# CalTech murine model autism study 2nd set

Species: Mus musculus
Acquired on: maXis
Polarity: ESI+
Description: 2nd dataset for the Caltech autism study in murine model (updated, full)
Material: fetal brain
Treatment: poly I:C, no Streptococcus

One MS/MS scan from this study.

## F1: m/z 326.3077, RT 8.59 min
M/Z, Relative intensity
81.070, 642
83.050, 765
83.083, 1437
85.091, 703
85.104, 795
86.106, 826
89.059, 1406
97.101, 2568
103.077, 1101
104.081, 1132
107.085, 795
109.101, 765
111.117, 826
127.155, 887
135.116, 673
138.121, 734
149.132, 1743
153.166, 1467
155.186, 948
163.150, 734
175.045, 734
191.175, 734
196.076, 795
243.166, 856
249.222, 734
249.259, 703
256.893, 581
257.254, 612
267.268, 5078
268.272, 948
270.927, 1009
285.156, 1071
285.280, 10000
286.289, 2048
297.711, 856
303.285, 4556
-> Tentative composition C20H40NO2+. Confidence 0.84.
Candidates, with the chance of each: Sclareol, C=CC(C)(O)CCC1C(C)(O)CCC2C(C)(C)CCCC21C as [M+NH4]+ (0.26); methyl N-[(Z)-octadec-9-enyl]carbamate, CCCCCCCCC=CCCCCCCCCNC(=O)OC as [M+H]+ (0.03); other (0.71)
Assigned peaks: 81.070 C6H9+; 83.050 C5H7O+; 97.101 C7H13+; 103.077 C5H11O2+; 107.085 C8H11+; 109.101 C8H13+; 111.117 C8H15+; 153.166 C11H21+; 163.150 C12H19+; 249.222 C17H29O+; 249.259 C18H33+; 267.268 C18H35O+; 285.280 C18H37O2+
